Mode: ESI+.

{"Title": "F1", "SelectedIonMz": 328.2318, "ChargeState": "1+", "msms": [[70.065,39],[84.081,44],[89.060,999,"C4H9O2+"],[133.086,809,"C6H13O3+"],[152.071,42,"C8H10NO2+"],[171.076,44],[177.112,199,"C8H17O4+"],[195.123,35],[239.148,40,"C10H23O6+ loss of C4H11NO"],[283.174,239,"C12H27O7+ loss of C2H7N"]]}
Tentatively CCOCCOCCOCCOCCOCCOCCO (C14H30O7, [M+NH4]+). Likely class: Organooxygen compounds. It comes off at 2.8 min.
Ranked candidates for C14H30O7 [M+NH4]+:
- CCOCCOCCOCCOCCOCCOCCO, p=61%
- not listed, p=39%

{"Title": "F2", "SelectedIonMz": 283.1741, "ChargeState": "1+", "msms": [[70.065,85],[84.080,48],[89.060,999,"C4H9O2+"],[133.076,108],[133.086,375,"C6H13O3+"],[157.101,130],[236.127,164],[237.128,42],[247.134,53],[265.144,78]]}
Tentatively Hexaethylene glycol, OCCOCCOCCOCCOCCOCCO (C12H26O7, [M+H]+). Likely class: Organooxygen compounds. It comes off at 2.8 min.
Ranked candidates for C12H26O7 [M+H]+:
- Hexaethylene glycol, OCCOCCOCCOCCOCCOCCO, p=61%
- not listed, p=39%

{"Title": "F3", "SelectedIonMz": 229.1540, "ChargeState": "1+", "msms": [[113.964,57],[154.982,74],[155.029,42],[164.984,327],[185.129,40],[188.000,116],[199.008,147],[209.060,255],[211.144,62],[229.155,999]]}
The ion is C11H21N2O3+. This scan alone may not settle the call. It comes off at 2.8 min.

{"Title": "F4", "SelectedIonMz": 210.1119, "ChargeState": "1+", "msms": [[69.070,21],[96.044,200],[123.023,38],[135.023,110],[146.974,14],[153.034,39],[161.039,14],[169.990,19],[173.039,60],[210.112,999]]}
Ion formula probably C11H16NO3+. This ion alone may not settle the call. It comes off at 2.8 min.

{"Title": "F5", "SelectedIonMz": 223.1070, "ChargeState": "1+", "msms": [[55.055,19,"C4H7+"],[101.060,40,"C5H9O2+ (piece *CCCCC(=O)O)"],[123.055,153,"C6H7N2O+"],[149.012,23],[162.091,54,"C10H12NO+ loss of CH3NO2"],[176.070,38,"C10H10NO2+ loss of CH5NO"],[180.102,236,"C10H14NO2+ loss of HNCO"],[194.081,41,"C10H12NO3+ loss of CH3N"],[205.098,22,"C11H13N2O2+ loss of H2O"],[223.107,999,"C11H15N2O3+ precursor"]]}
[M]+ of C11H15N2O3, probably 5-(3-carbamoylpyridin-1-ium-1-yl)pentanoic acid, NC(=O)c1ccc[n+](CCCCC(=O)O)c1. It comes off at 2.8 min.
Ranked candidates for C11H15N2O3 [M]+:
- 5-(3-carbamoylpyridin-1-ium-1-yl)pentanoic acid, NC(=O)c1ccc[n+](CCCCC(=O)O)c1, p=72%
- not listed, p=28%

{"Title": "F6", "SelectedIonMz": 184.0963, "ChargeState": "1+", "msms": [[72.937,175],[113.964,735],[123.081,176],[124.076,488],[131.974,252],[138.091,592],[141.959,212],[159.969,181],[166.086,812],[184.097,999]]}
Likely formula C9H13NO3 ([M+H]+, ion C9H14NO3+). It comes off at 2.8 min.

{"Title": "F7", "SelectedIonMz": 174.1484, "ChargeState": "1+", "msms": [[69.070,70,"C5H9+"],[93.070,38],[95.085,35],[97.101,43,"C7H13+ loss of C2H7NO2"],[112.028,93],[121.101,54,"C9H13+ loss of 2 H2O + NH3"],[139.112,52,"C9H15O+ loss of H2O + NH3"],[156.102,346],[156.138,999,"C9H18NO+ loss of H2O"],[174.149,569,"C9H20NO2+ precursor"]]}
Tentatively 9-aminononanoic acid, NCCCCCCCCC(=O)O (C9H19NO2, [M+H]+). It comes off at 2.9 min.
Ranked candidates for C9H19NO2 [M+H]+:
- 9-aminononanoic acid, NCCCCCCCCC(=O)O, p=67%
- not listed, p=33%

{"Title": "F8", "SelectedIonMz": 218.1744, "ChargeState": "1+", "msms": [[100.112,29,"C6H14N+"],[101.060,31,"C5H9O2+"],[112.076,60,"C6H10NO+"],[131.001,60],[149.012,189],[167.023,41],[177.007,114],[182.154,140,"C11H20NO+ loss of 2 H2O"],[200.164,340,"C11H22NO2+ loss of H2O"],[218.175,999,"C11H24NO3+ precursor"]]}
Tentatively 9-(2-hydroxyethylamino)nonanoic acid, O=C(O)CCCCCCCCNCCO (C11H23NO3, [M+H]+). It comes off at 2.9 min.
Ranked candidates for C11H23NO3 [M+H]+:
- 9-(2-hydroxyethylamino)nonanoic acid, O=C(O)CCCCCCCCNCCO, p=50%
- 8-(3-hydroxypropylamino)octanoic acid, O=C(O)CCCCCCCNCCCO, p=3%
- 11-(hydroxyamino)undecanoic acid, O=C(O)CCCCCCCCCCNO, p=3%
- not listed, p=44%

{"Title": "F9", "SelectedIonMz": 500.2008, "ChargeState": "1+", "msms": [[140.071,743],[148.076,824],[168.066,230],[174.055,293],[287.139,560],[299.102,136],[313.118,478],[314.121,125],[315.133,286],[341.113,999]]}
Candidate ion formulas, none certain: C25H30N3O8+ (93% of fragment height). The first would be C25H29N3O8 as [M+H]+. If C25H30N3O8+: peaks explained: 341.113 C18H17N2O5+, 315.133 C17H19N2O4+, 313.118 C17H17N2O4+, 299.102 C16H15N2O4+, 287.139 C16H19N2O3+, 174.055 C10H8NO2+, 168.066 C8H10NO3+, 148.076 C9H10NO+, 140.071 C7H10NO2+. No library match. It comes off at 2.9 min.

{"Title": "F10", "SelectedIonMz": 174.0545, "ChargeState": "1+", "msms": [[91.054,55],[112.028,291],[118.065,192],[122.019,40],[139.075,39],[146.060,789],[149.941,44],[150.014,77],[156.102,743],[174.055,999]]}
Ion formula probably C10H8NO2+. It comes off at 2.9 min.

{"Title": "F11", "SelectedIonMz": 215.0810, "ChargeState": "1+", "msms": [[118.065,69,"C8H8N+ loss of C4H3NO2"],[131.930,197],[149.940,328],[151.937,49],[156.102,48],[168.102,45],[169.076,785,"C11H9N2+ loss of CH2O2"],[174.055,107,"C10H8NO2+ loss of C2H3N"],[197.044,48],[215.082,999,"C12H11N2O2+ precursor"]]}
Ion formula probably C12H11N2O2+. It comes off at 2.9 min.
Ranked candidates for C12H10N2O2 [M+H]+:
- 4,9-dihydro-3H-pyrido[3,4-b]indole-3-carboxylic acid, O=C(O)C1Cc2c([nH]c3ccccc23)C=N1, p=36%
- not listed, p=64%

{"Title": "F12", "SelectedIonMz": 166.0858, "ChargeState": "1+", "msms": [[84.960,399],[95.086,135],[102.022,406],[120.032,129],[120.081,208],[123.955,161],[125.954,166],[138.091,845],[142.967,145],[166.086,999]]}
Ion formula probably C9H12NO2+. It comes off at 3.0 min.

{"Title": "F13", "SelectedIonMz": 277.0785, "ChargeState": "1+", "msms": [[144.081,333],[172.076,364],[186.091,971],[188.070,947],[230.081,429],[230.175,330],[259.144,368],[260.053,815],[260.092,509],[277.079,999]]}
The ion is C11H14N2NaO5+. This ion alone may not settle the call. Some main peaks are unassigned, so the spectrum may be mixed. It comes off at 3.0 min.

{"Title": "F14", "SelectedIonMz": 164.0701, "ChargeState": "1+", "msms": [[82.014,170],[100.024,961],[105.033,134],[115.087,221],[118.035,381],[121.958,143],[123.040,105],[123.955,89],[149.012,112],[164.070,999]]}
Ion formula probably C9H10NO2+. The call may need more than this one scan. Some main peaks are unassigned, so the spectrum may be mixed. It comes off at 3.0 min.

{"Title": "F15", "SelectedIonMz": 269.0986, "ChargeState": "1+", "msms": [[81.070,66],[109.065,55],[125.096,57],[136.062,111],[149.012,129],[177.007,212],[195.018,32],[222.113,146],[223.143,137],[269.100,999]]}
Low-mass fragments fit 125.096 C8H13O+, 109.065 C7H9O+, 81.070 C6H9+. No formula scored well. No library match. It comes off at 3.0 min.

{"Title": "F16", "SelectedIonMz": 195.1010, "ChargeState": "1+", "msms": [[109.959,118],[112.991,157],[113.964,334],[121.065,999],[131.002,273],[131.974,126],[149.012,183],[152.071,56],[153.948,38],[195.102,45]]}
Ion formula probably C11H15O3+. This ion alone may not settle the call. Some main peaks are unassigned, so the spectrum may be mixed. It comes off at 3.0 min.

{"Title": "F17", "SelectedIonMz": 653.2792, "ChargeState": "1+", "msms": [[94.065,222,"C6H8N+"],[110.060,135,"C6H8NO+"],[124.076,134,"C7H10NO+"],[140.071,604,"C7H10NO2+"],[142.086,999,"C7H12NO2+"],[148.076,515,"C9H10NO+"],[164.071,299,"C9H10NO2+"],[182.081,718,"C9H12NO3+"],[287.139,582,"C16H19N2O3+"],[313.118,173,"C17H17N2O4+"]]}
Ion formula probably C33H41N4O10+. It comes off at 3.0 min.

{"Title": "F18", "SelectedIonMz": 388.2526, "ChargeState": "1+", "msms": [[70.065,162],[84.081,38],[87.044,39],[89.060,999,"C4H9O2+ (piece *CCOCCO)"],[133.086,633,"C6H13O3+ (piece *CCOCCOCCO)"],[177.112,91,"C8H17O4+ (piece *CCOCCOCCOCCO)"]]}
[M+NH4]+ of C16H34O9, probably Octaethylene glycol, OCCOCCOCCOCCOCCOCCOCCOCCO. It comes off at 3.0 min.
Ranked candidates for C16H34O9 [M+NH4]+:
- Octaethylene glycol, OCCOCCOCCOCCOCCOCCOCCOCCO, p=90%
- not listed, p=10%

{"Title": "F19", "SelectedIonMz": 318.1900, "ChargeState": "1+", "msms": [[87.044,37],[137.096,60,"C9H13O+"],[158.081,30],[172.133,42,"C9H18NO2+"],[222.149,146,"C13H20NO2+ loss of C2H8O4"],[254.138,59,"C13H20NO4+ loss of C2H8O2"],[258.170,999,"C13H24NO4+ loss of C2H4O2"],[271.108,39],[299.101,40],[318.191,501,"C15H28NO6+ precursor"]]}
Likely formula C15H27NO6 ([M+H]+, ion C15H28NO6+). Likely class: Carboxylic acids and derivatives. It comes off at 3.0 min.

{"Title": "F20", "SelectedIonMz": 362.2160, "ChargeState": "1+", "msms": [[140.071,110,"C7H10NO2+"],[151.075,89,"C9H11O2+"],[166.086,137,"C9H12NO2+"],[192.066,251,"C10H10NO3+"],[220.061,108],[302.196,999,"C15H28NO5+ loss of C2H4O2"],[326.231,95],[343.092,139],[344.244,124],[362.215,554,"C17H32NO7+ precursor"]]}
Ion formula probably C17H32NO7+. This scan alone may not settle the call. It comes off at 3.0 min.

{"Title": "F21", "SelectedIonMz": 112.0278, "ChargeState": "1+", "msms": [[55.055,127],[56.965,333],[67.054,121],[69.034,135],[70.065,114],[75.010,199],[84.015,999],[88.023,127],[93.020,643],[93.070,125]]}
No formula scored well. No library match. It comes off at 3.1 min.

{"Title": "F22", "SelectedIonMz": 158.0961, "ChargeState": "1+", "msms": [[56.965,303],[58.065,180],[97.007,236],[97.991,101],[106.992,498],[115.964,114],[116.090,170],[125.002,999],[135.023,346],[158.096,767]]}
The ion is C11H12N+. May be an in-source fragment. Some main peaks are unassigned, so the spectrum may be mixed. It comes off at 3.1 min.

{"Title": "F23", "SelectedIonMz": 240.1223, "ChargeState": "1+", "msms": [[126.055,298,"C6H8NO2+"],[175.123,186],[194.082,87,"C10H12NO3+ loss of C2H6O"],[194.118,347,"C11H16NO2+ loss of CH2O2"],[211.143,129],[217.049,93],[221.128,133],[222.022,368],[222.075,86],[240.123,999,"C12H18NO4+ precursor"]]}
Likely formula C12H17NO4 ([M+H]+, ion C12H18NO4+). It comes off at 3.1 min.

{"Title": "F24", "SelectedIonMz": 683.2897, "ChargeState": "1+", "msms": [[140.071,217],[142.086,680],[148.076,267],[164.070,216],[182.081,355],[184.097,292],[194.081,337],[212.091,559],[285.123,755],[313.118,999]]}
Low-mass fragments fit 142.086 C7H12NO2+, 140.071 C7H10NO2+. Candidate ion formulas, none certain: C34H43N4O11+ (97% of fragment height). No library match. It comes off at 3.1 min.

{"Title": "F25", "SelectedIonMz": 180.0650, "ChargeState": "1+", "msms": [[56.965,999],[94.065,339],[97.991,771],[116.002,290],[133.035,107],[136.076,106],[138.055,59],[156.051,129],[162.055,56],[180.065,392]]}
The ion is C9H10NO3+. Some main peaks are unassigned, so the spectrum may be mixed. It comes off at 3.1 min.

{"Title": "F26", "SelectedIonMz": 230.1380, "ChargeState": "1+", "msms": [[100.076,234,"C5H10NO+"],[105.070,173,"C8H9+"],[113.060,254,"C6H9O2+"],[156.102,999,"C8H14NO2+ loss of C3H6O2"],[158.096,223,"C11H12N+ loss of H8O4"],[164.984,264],[174.113,146,"C8H16NO3+ loss of C3H4O"],[188.070,95],[209.060,269],[230.138,170,"C11H20NO4+ precursor"]]}
Likely formula C11H19NO4 ([M+H]+, ion C11H20NO4+). It comes off at 3.1 min.

{"Title": "F27", "SelectedIonMz": 353.1690, "ChargeState": "1+", "msms": [[84.081,28],[110.060,179,"C6H8NO+"],[140.071,100,"C7H10NO2+"],[159.113,29],[164.071,932,"C9H10NO2+"],[170.117,40],[173.060,55,"C11H9O2+"],[182.081,999,"C9H12NO3+"],[306.170,106],[307.171,48]]}
Ion formula probably C17H25N2O6+. This scan alone may not settle the call. It comes off at 3.1 min.

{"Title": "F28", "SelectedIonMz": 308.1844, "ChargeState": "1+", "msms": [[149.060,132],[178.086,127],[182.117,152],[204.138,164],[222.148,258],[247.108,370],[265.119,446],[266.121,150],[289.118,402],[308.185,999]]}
Ion formula probably C17H26NO4+. It comes off at 3.2 min.

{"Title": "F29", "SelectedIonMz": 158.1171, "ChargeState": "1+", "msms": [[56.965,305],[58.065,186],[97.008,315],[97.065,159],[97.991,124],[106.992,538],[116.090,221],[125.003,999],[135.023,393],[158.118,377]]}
The ion is C8H16NO2+. This scan alone may not settle the call. Some main peaks are unassigned, so the spectrum may be mixed. It comes off at 3.2 min.

{"Title": "F30", "SelectedIonMz": 216.1224, "ChargeState": "1+", "msms": [[71.086,98,"C5H11+"],[88.112,130,"C5H14N+"],[100.039,224,"C4H6NO2+"],[133.927,203],[151.937,416],[170.096,328],[170.117,777,"C9H16NO2+ loss of CH2O2"],[175.065,52],[193.077,165],[216.122,999,"C10H18NO4+ precursor"]]}
Likely formula C10H17NO4 ([M+H]+, ion C10H18NO4+). Likely class: Carboxylic acids and derivatives. It comes off at 3.2 min.

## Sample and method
Organism or sample type: Equus quagga boehmi
Instrument: Q Exactive
Material: feces
Method: LC-MS/MS, Q Exactive, DDA
Extract: 50% methanol
Title: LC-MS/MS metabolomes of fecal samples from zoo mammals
Tags: Feces
Accession: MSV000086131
